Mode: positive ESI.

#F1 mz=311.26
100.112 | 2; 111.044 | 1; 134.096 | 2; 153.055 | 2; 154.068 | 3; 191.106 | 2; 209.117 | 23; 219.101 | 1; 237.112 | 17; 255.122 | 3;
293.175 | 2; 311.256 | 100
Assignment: Fragments with one fitting formula: 111.044 C6H7O2+, 100.112 C6H14N+. No formula scored well. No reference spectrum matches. Retention 9.2 min.

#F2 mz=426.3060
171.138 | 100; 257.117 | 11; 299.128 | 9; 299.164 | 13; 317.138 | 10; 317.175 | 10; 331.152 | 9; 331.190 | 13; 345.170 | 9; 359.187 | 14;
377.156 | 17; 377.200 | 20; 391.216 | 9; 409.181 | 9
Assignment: Fragments with one fitting formula: 171.138 C10H19O2+. No formula scored well. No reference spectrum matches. Retention 9.2 min.

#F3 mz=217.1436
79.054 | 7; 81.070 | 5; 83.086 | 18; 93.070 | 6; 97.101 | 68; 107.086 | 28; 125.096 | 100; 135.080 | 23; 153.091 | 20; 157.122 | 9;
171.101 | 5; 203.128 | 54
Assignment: Fragments with one fitting formula: 157.122 C9H17O2+, 125.096 C8H13O+, 97.101 C7H13+, 83.086 C6H11+, 81.070 C6H9+. No formula scored well. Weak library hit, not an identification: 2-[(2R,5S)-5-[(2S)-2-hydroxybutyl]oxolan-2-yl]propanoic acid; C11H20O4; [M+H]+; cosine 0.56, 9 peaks. Retention 9.3 min.

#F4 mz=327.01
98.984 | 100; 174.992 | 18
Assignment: No formula scored well. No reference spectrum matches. Retention 9.4 min.

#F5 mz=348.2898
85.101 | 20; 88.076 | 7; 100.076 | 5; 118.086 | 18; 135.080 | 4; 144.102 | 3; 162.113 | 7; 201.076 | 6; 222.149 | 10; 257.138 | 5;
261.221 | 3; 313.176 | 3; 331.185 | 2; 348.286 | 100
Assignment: Fragments with one fitting formula: 144.102 C7H14NO2+, 135.080 C9H11O+, 118.086 C5H12NO2+, 100.076 C5H10NO+, 88.076 C4H10NO+, 85.101 C6H13+. No formula scored well. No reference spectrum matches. Retention 9.4 min.

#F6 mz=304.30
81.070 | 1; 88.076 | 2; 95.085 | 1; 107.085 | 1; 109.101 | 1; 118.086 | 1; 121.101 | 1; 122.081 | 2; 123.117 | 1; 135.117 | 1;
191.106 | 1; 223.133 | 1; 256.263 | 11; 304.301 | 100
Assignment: Fragments with one fitting formula: 135.117 C10H15+, 123.117 C9H15+, 121.101 C9H13+, 109.101 C8H13+, 107.085 C8H11+, 95.085 C7H11+, 88.076 C4H10NO+, 81.070 C6H9+. No formula scored well. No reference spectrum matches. Retention 9.4 min.

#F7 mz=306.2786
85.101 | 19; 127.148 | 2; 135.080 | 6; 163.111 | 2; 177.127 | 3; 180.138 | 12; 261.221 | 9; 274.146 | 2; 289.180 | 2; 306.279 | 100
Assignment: Fragments with one fitting formula: 163.111 C11H15O+, 135.080 C9H11O+, 127.148 C9H19+, 85.101 C6H13+. No formula scored well. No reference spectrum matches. Retention 9.5 min.

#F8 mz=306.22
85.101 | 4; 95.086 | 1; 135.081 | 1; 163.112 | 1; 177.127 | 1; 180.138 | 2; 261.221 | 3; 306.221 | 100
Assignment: Fragments with one fitting formula: 95.086 C7H11+, 85.101 C6H13+. No formula scored well. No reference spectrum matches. Retention 9.5 min.

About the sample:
Source given for the study: environmental samples
Mass spectrometer: Q Exactive
Setting: coral reef, Moorea
Extract: solid-phase extraction (PPL)
Material: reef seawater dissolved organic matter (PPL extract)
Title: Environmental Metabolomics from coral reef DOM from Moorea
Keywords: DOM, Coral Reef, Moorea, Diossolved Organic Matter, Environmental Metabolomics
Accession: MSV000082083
